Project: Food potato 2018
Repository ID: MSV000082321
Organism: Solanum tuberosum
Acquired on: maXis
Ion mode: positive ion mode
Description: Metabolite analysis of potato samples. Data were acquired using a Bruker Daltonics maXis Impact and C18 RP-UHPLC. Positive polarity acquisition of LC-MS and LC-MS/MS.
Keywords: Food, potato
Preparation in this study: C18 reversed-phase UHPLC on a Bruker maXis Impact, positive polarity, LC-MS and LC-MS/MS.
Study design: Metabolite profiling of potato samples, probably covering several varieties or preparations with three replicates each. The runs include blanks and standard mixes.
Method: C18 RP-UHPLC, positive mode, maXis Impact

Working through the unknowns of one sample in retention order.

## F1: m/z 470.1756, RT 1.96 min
163.038 [100] (C9H7O3+)
273.027 [21]
164.042 [12]
428.152 [11] (C18H23N5NaO6+ loss of CH2N2)
411.051 [8]
255.016 [7]
147.041 [7]
145.028 [6] (C9H5O2+)
181.050 [6]
435.062 [5]
135.042 [5]
118.085 [5] (C5H12NO2+)
299.111 [5]
218.994 [4]
237.006 [4]
324.111 [4]
117.031 [4]
429.073 [4]
409.025 [4]
453.144 [4]
231.018 [3]
[M+Na]+ of C19H25N7O6; best candidate, uncertain: NC1=NC2NCC(CNc3ccc(C(=O)NC(CCC(=O)O)C(=O)O)cc3)NC2C(=O)N1. Likely class: Carboxylic acids and derivatives. This ion alone may not settle the call.

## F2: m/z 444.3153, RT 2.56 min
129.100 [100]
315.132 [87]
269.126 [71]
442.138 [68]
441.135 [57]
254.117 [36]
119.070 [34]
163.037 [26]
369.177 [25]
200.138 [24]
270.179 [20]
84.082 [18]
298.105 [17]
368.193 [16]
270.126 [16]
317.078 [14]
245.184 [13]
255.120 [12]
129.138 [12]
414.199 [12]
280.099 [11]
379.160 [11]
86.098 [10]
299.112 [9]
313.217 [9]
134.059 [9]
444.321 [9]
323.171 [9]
Ion formula C21H42N5O5+; adduct and structure open. This scan alone may not settle the call.

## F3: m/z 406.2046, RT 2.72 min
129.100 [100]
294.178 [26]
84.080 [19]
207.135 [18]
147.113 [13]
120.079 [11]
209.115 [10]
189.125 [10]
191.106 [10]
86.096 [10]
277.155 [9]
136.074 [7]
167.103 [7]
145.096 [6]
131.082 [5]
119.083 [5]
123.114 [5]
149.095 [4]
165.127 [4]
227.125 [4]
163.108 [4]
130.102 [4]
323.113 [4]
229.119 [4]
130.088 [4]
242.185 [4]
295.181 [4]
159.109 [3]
Tentative composition C18H32NO9+. This scan alone may not settle the call.

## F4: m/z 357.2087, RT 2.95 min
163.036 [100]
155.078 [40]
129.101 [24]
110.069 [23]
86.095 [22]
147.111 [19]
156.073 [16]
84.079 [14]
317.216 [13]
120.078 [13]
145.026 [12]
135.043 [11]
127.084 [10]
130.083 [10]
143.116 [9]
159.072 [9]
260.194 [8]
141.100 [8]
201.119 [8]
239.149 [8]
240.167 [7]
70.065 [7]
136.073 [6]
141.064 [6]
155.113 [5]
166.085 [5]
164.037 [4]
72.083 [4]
Fragments with one fitting formula: 147.111 C6H15N2O2+, 70.065 C4H8N+.

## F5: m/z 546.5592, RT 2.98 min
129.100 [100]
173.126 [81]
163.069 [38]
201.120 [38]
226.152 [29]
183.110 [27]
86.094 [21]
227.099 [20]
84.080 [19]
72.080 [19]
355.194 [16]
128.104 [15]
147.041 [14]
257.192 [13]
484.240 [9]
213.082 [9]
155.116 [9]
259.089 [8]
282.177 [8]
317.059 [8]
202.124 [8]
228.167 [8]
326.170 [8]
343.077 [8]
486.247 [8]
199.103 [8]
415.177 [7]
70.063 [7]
Fragments with one fitting formula: 84.080 C5H10N+, 72.080 C4H10N+. Possible markers: 84.080 (lysine or pipecolate immonium).

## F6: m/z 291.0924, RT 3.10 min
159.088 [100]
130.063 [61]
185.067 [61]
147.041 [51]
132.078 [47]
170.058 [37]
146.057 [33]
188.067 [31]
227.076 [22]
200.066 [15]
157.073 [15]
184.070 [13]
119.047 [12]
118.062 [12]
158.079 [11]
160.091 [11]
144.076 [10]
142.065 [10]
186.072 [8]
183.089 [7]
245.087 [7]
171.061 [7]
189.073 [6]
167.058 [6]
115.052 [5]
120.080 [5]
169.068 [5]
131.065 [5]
Formula candidates: C9H15N4O7+, score 0.35. Losses from the precursor: CH2O2 + H2O to 227.076. Fragments with one fitting formula: 142.065 C10H8N+.

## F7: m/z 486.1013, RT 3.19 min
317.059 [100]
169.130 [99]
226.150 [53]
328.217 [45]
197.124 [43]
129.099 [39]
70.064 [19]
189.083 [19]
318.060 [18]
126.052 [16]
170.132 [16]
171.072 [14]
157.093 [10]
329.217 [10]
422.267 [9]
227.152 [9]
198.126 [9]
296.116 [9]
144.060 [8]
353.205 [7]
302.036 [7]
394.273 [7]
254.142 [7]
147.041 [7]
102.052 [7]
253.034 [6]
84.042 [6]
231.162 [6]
Fragments with one fitting formula: 70.064 C4H8N+. Possible markers: 70.064 (proline immonium).

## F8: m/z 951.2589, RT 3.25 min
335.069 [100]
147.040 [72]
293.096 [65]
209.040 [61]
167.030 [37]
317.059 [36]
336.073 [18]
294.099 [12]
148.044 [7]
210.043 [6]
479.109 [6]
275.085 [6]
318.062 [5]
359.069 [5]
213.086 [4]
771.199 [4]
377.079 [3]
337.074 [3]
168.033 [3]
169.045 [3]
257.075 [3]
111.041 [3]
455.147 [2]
Tentative composition C43H49O24+. What was isolated is the M+2 isotope of that ion.

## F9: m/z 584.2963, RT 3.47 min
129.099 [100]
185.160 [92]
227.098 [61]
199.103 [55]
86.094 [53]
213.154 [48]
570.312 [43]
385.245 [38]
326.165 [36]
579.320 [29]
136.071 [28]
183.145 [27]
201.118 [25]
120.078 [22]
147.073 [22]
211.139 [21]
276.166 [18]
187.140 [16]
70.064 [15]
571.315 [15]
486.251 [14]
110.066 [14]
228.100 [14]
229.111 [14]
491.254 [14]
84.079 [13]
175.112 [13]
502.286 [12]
Fragments with one fitting formula: 70.064 C4H8N+. Possible markers: 70.064 (proline immonium).

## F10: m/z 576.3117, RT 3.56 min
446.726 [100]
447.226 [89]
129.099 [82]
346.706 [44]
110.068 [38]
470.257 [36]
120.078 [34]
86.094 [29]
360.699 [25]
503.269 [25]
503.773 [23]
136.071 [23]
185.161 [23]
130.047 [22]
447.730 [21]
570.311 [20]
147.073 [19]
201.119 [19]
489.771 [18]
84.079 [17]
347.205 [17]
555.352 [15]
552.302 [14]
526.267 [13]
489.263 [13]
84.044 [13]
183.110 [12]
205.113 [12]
Fragments with one fitting formula: 84.079 C5H10N+, 84.044 C4H6NO+. Possible markers: 84.079 (lysine or pipecolate immonium).

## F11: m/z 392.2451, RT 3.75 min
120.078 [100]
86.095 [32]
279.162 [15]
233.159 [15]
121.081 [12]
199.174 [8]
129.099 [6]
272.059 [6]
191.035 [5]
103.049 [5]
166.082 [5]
Formula candidates: C19H38NO5S+, score 0.30. Fragments with one fitting formula: 86.095 C5H12N+. Possible markers: 86.095 (leucine or isoleucine immonium).

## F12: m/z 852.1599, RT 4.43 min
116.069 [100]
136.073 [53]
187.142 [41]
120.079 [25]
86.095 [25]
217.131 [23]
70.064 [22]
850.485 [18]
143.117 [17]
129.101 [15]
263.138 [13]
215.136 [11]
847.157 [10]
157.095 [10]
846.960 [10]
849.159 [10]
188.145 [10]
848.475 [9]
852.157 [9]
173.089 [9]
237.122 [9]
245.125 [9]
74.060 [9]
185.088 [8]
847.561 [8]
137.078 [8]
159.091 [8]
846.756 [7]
Fragments with one fitting formula: 86.095 C5H12N+, 74.060 C3H8NO+, 70.064 C4H8N+. Possible markers: 86.095 (leucine or isoleucine immonium), 70.064 (proline immonium).

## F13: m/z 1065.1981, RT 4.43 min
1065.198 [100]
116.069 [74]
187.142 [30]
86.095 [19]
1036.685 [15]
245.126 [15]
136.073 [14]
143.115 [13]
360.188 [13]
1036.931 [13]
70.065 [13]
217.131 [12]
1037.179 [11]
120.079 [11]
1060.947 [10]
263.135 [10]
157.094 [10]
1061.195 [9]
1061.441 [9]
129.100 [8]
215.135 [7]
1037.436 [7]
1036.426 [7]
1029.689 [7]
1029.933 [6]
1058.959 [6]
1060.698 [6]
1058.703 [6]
Fragments with one fitting formula: 116.069 C5H10NO2+, 86.095 C5H12N+, 70.065 C4H8N+. Possible markers: 86.095 (leucine or isoleucine immonium), 70.065 (proline immonium).

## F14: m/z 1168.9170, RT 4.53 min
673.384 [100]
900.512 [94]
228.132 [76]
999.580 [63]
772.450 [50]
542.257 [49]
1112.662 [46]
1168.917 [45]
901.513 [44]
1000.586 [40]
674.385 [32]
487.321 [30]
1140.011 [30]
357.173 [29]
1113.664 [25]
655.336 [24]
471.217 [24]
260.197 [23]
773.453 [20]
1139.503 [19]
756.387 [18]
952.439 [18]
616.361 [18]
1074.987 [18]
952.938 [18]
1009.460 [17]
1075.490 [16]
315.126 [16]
Unknown.

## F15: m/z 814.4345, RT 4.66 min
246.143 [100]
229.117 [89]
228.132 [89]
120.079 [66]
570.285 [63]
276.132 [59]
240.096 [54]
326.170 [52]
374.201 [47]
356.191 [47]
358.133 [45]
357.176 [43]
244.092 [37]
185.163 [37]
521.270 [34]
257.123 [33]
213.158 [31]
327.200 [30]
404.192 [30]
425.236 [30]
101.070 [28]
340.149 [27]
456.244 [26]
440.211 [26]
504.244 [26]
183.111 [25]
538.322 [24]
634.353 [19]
Fragments with one fitting formula: 101.070 C4H9N2O+.

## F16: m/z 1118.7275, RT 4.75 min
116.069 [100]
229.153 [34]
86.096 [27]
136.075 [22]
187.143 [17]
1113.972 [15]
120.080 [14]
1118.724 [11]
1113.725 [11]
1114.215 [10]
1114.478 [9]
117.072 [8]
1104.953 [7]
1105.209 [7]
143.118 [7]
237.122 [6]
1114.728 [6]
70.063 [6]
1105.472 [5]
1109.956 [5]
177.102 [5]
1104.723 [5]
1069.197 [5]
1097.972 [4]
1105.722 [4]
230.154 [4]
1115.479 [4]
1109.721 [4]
Fragments with one fitting formula: 143.118 C7H15N2O+, 116.069 C5H10NO2+, 86.096 C5H12N+. Possible markers: 86.096 (leucine or isoleucine immonium).
